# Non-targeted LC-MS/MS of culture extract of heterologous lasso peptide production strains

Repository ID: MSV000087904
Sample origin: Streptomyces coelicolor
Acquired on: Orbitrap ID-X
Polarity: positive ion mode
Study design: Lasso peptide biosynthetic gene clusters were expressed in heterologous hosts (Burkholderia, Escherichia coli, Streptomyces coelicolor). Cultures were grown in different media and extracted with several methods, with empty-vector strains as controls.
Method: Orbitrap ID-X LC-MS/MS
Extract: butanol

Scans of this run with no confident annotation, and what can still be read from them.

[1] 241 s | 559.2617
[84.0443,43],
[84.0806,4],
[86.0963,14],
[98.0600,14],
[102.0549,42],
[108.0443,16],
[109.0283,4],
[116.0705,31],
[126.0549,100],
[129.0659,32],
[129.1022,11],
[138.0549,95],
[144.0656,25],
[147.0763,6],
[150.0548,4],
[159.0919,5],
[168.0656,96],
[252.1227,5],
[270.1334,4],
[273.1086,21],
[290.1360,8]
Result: Low-mass fragments fit 168.0656 C8H10NO3+, 147.0763 C5H11N2O3+, 144.0656 C6H10NO3+, 138.0549 C7H8NO2+, 129.1022 C6H13N2O+, 129.0659 C5H9N2O2+, 126.0549 C6H8NO2+, 116.0705 C5H10NO2+, 108.0443 C6H6NO+, 102.0549 C4H8NO2+, 98.0600 C5H8NO+, 86.0963 C5H12N+, 84.0443 C4H6NO+. Ranked ion formulas (unconfirmed): C24H39N4O11+ (100% of fragment height).

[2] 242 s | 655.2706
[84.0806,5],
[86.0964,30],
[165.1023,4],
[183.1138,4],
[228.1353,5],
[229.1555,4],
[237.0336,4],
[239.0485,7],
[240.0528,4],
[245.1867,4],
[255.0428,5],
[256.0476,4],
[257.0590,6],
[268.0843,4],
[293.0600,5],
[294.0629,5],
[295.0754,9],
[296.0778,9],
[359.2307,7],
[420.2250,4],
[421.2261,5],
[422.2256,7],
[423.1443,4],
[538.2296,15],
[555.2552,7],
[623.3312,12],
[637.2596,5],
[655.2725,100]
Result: Mass differences fit H2O to 637.2596. Low-mass fragments fit 165.1023 C9H13N2O+, 86.0964 C5H12N+, 84.0806 C5H10N+.

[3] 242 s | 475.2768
[84.0809,17] [C5H10N+],
[100.0395,5] [C4H6NO2+],
[102.0914,24] [C5H12NO+],
[144.1022,27] [C7H14NO2+],
[154.0866,5] [C8H12NO2+],
[165.1027,9] [C9H13N2O+],
[201.1238,94] [C9H17N2O3+],
[233.1503,41] [C10H21N2O4+],
[243.1347,100] [C11H19N2O4+],
[283.1299,5] [C13H19N2O5+],
[315.1562,6] [C14H23N2O6+]
Result: [M+H]+ of C21H38N4O8; a weak lead is COC(=O)CCC(=O)NCCCCCN(O)C(=O)CCC(=O)NCCCCCN(O)C(C)=O or something close to it.
Possible structures for C21H38N4O8 [M+H]+ (probability): COC(=O)CCC(=O)NCCCCCN(O)C(=O)CCC(=O)NCCCCCN(O)C(C)=O, p=35%; other, p=65%

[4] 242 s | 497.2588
[70.0651,3] [C4H8N+],
[84.0806,3] [C5H10N+],
[123.0890,1],
[167.0554,3] [C5H11O6+],
[180.0634,2] [C7H11NNaO3+],
[183.1106,26] [C7H16N2NaO2+],
[208.0954,1],
[209.1031,1],
[221.1268,1],
[222.1102,3] [C10H17NNaO3+],
[223.1057,1],
[225.1212,2] [C9H18N2NaO3+],
[236.1355,1],
[237.1214,21] [C10H18N2NaO3+],
[251.1370,1] [C11H20N2NaO3+],
[252.1319,1] [C10H19N3NaO3+],
[253.1175,1] [C12H17N2O4+],
[254.1240,1] [C9H20NO7+],
[255.1319,2] [C10H20N2NaO4+],
[265.1161,3] [C11H18N2NaO4+],
[283.1273,15] [C11H20N2NaO5+],
[309.1434,1],
[337.1377,12] [C14H22N2NaO6+],
[380.1792,2] [C16H27N3NaO6+],
[394.1961,1],
[437.2376,12] [C19H34N4NaO6+ loss of C2H4O2],
[438.2421,1],
[497.2585,100] [C21H38N4NaO8+ precursor]
Result: [M+Na]+ of C21H38N4O8; best candidate, uncertain: CC(=O)N(O)CCCCCNC(=O)CCC(=O)N(O)CCCCCNC(=O)CCCC(=O)O.
Possible structures for C21H38N4O8 [M+Na]+ (probability): CC(=O)N(O)CCCCCNC(=O)CCC(=O)N(O)CCCCCNC(=O)CCCC(=O)O, p=50%; COC(=O)CCC(=O)NCCCCCN(O)C(=O)CCC(=O)NCCCCCN(O)C(C)=O, p=24%; other, p=26%

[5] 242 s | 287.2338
[60.0443,6] [C2H6NO+],
[69.0698,13] [C5H9+],
[70.0651,16] [C4H8N+],
[72.0443,3],
[72.0807,4],
[81.0698,4] [C6H9+],
[83.0491,6] [C5H7O+],
[84.0807,100] [C5H10N+],
[86.0964,45] [C5H12N+],
[100.0393,4],
[102.0913,7] [C5H12NO+],
[112.1120,4],
[114.0912,4],
[116.0709,3],
[125.0963,5] [C8H13O+],
[126.0914,10] [C7H12NO+],
[128.1071,20] [C7H14NO+],
[138.1280,44] [C9H16N+],
[153.0548,4] [C8H9O3+],
[156.1385,9] [C9H18NO+],
[197.1654,16] [C11H21N2O+ loss of C4H10O2],
[215.1767,4]
Result: Tentative composition C15H31N2O3+.

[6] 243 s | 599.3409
[82.0651,4],
[84.0807,14] [C5H10N+],
[100.0392,5] [C4H6NO2+],
[100.0756,5] [C5H10NO+],
[102.0913,6] [C5H12NO+],
[153.1022,17] [C8H13N2O+],
[154.0862,4],
[165.1022,4] [C9H13N2O+],
[166.0864,17] [C9H12NO2+],
[181.0972,100] [C9H13N2O2+],
[201.1234,34] [C9H17N2O3+],
[219.1341,10] [C9H19N2O4+],
[283.1291,8] [C13H19N2O5+],
[301.1396,4],
[401.2394,8] [C18H33N4O6+],
[419.2499,4]
Result: Likely formula C27H46N6O9 ([M+H]+, ion C27H47N6O9+).
Possible structures for C27H46N6O9 [M+H]+ (probability): O=C1CCC(=O)N(O)CCCCCNC(=O)CCC(=O)N(O)CCCCCNC(=O)CCC(=O)N(O)CCCC=CN1 (in silico), p=15%; other, p=85%

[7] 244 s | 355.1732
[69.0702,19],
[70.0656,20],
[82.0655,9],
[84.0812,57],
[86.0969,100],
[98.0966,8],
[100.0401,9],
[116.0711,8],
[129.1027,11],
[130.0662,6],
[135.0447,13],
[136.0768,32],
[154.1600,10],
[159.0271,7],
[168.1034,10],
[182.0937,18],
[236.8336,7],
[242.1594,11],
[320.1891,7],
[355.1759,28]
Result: Low-mass fragments fit 129.1027 C6H13N2O+, 116.0711 C5H10NO2+, 98.0966 C6H12N+, 86.0969 C5H12N+, 84.0812 C5H10N+, 82.0655 C5H8N+, 70.0656 C4H8N+, 69.0702 C5H9+.

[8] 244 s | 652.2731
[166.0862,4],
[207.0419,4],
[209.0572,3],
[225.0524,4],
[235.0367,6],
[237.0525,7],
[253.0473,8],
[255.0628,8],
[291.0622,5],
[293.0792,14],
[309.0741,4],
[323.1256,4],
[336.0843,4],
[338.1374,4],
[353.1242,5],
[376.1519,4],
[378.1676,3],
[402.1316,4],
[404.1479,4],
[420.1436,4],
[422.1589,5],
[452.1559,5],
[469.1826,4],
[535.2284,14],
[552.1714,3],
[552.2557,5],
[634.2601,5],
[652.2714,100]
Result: Mass differences fit H2O to 634.2601. Ranked ion formulas (unconfirmed): C33H43NNaO11+ (100% of fragment height).

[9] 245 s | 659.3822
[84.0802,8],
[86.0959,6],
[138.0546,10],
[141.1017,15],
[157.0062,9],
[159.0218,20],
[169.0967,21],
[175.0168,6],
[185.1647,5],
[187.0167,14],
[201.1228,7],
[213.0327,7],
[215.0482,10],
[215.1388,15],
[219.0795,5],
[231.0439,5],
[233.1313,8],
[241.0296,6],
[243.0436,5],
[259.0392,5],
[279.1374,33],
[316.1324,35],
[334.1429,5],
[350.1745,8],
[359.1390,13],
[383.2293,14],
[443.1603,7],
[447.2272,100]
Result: Low-mass fragments fit 86.0959 C5H12N+, 84.0802 C5H10N+.

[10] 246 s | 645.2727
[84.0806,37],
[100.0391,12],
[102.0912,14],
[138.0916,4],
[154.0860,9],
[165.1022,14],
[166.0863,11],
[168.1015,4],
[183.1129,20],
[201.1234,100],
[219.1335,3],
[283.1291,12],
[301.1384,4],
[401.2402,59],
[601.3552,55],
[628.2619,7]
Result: Low-mass fragments fit 165.1022 C9H13N2O+, 102.0912 C5H12NO+, 100.0391 C4H6NO2+, 84.0806 C5H10N+.

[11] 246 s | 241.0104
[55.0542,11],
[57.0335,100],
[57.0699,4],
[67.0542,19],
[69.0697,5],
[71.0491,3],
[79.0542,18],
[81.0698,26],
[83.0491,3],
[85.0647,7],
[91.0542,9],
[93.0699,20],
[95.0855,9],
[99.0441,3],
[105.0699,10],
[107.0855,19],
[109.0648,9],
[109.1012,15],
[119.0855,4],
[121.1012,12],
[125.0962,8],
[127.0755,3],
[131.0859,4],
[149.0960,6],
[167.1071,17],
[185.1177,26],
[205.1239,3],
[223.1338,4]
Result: Low-mass fragments fit 85.0647 C5H9O+, 57.0335 C3H5O+, 55.0542 C4H7+. Ranked ion formulas (unconfirmed): C9H9N2O2S2+ (59% of fragment height).

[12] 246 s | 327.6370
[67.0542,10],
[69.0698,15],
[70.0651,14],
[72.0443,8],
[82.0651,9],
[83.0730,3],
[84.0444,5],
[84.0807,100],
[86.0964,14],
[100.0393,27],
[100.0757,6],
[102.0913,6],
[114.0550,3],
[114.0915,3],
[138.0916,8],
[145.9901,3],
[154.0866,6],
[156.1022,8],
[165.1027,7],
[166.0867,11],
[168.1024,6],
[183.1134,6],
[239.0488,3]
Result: Low-mass fragments fit 102.0913 C5H12NO+, 100.0757 C5H10NO+, 100.0393 C4H6NO2+, 86.0964 C5H12N+, 84.0807 C5H10N+, 84.0444 C4H6NO+, 82.0651 C5H8N+, 72.0443 C3H6NO+, 70.0651 C4H8N+, 69.0698 C5H9+, 67.0542 C5H7+.

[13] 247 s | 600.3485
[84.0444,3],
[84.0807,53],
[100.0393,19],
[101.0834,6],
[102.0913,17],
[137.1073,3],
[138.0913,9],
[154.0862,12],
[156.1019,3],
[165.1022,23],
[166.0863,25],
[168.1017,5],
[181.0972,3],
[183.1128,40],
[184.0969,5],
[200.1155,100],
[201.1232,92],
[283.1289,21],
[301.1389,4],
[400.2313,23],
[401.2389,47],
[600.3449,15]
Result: Low-mass fragments fit 165.1022 C9H13N2O+, 154.0862 C8H12NO2+, 138.0913 C8H12NO+, 102.0913 C5H12NO+, 100.0393 C4H6NO2+, 84.0807 C5H10N+.

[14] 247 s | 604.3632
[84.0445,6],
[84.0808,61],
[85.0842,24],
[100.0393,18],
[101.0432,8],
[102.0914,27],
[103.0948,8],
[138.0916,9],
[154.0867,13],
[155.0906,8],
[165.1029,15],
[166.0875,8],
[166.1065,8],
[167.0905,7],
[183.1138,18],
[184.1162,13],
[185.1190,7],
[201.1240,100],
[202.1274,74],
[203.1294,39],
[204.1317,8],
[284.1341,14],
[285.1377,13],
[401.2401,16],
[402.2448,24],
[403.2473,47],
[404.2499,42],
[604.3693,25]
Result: Low-mass fragments fit 165.1029 C9H13N2O+, 154.0867 C8H12NO2+, 138.0916 C8H12NO+, 102.0914 C5H12NO+, 100.0393 C4H6NO2+, 84.0808 C5H10N+, 84.0445 C4H6NO+.

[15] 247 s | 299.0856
[130.0652,6] [C9H8N+],
[138.0374,8] [C7H8NS+],
[142.0652,3],
[155.0605,5] [C10H7N2+],
[162.0373,3],
[211.1232,19] [C14H15N2+ loss of C2O2S],
[213.0484,34] [C12H9N2S+ loss of C4H6O2],
[214.0561,9],
[221.1078,4],
[222.1154,12] [C15H14N2+•],
[223.1231,5] [C15H15N2+ loss of CO2S],
[227.0639,4] [C13H11N2S+ loss of C3H4O2],
[255.0951,100] [C15H15N2S+ loss of CO2],
[299.0851,72] [C16H15N2O2S+ precursor]
Result: Tentative composition C16H15N2O2S+.

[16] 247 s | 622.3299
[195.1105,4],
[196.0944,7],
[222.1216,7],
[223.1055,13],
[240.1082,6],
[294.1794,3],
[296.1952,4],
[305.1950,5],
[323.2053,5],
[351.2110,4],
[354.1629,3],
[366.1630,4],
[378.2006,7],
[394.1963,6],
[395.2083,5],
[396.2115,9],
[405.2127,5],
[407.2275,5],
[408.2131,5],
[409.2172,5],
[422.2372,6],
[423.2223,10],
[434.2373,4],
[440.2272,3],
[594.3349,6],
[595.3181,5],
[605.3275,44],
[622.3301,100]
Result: Mass differences fit HCN to 595.3181, CO to 594.3349.

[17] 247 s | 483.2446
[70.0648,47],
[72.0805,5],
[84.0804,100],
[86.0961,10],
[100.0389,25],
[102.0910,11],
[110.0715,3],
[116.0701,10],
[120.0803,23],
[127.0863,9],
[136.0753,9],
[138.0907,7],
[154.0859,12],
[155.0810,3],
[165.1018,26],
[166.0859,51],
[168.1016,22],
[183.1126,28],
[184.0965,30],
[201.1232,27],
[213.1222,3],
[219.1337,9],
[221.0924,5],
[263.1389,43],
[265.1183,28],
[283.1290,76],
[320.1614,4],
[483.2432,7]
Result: Low-mass fragments fit 120.0803 C8H10N+, 116.0701 C5H10NO2+, 100.0389 C4H6NO2+, 86.0961 C5H12N+, 84.0804 C5H10N+, 70.0648 C4H8N+.

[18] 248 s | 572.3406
[84.0808,5] [C5H10N+],
[86.0964,95] [C5H12N+],
[110.0715,4] [C5H8N3+],
[116.0708,6] [C5H10NO2+],
[127.0866,5] [C6H11N2O+],
[136.0755,15] [C8H10NO+],
[166.0865,6] [C9H12NO2+],
[169.0976,3],
[183.1130,16] [C9H15N2O2+],
[183.1488,6] [C10H19N2O+],
[186.1236,19] [C8H16N3O2+],
[187.1077,6] [C8H15N2O3+],
[197.0922,8] [C9H13N2O3+],
[200.1396,13] [C9H18N3O2+],
[201.1232,4],
[211.1083,21] [C10H15N2O3+],
[212.0916,6] [C10H14NO4+],
[214.1191,28] [C9H16N3O3+],
[228.1346,100] [C10H18N3O3+],
[229.1184,5] [C10H17N2O4+],
[246.1451,14] [C10H20N3O4+],
[282.1817,11] [C14H24N3O3+],
[327.2028,19],
[329.1475,6],
[342.2401,4],
[345.2139,16] [C15H29N4O5+],
[441.2414,6],
[442.2284,8] [C19H32N5O7+]
Result: Tentative composition C25H46N7O8+.

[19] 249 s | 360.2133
[69.0699,6] [C5H9+],
[70.0651,43] [C4H8N+],
[72.0808,4] [C4H10N+],
[84.0443,4],
[86.0964,92] [C5H12N+],
[116.0707,8] [C5H10NO2+],
[120.0809,11] [C8H10N+],
[126.0550,7] [C6H8NO2+],
[132.1020,8] [C6H14NO2+],
[138.0551,5] [C7H8NO2+],
[138.0916,4] [C8H12NO+],
[141.1026,3],
[155.1181,9] [C8H15N2O+],
[168.0662,4],
[170.0604,49] [C11H8NO+],
[183.1133,5] [C9H15N2O2+],
[184.0972,4] [C9H14NO3+],
[201.1239,100] [C9H17N2O3+],
[217.1342,16] [C13H17N2O+],
[229.1188,4] [C10H17N2O4+]
Result: [M+H]+ of C16H29N3O6; a weak lead is Asp-Ile-Ile, CCC(C)C(NC(=O)C(NC(=O)C(N)CC(=O)O)C(C)CC)C(=O)O or something close to it.
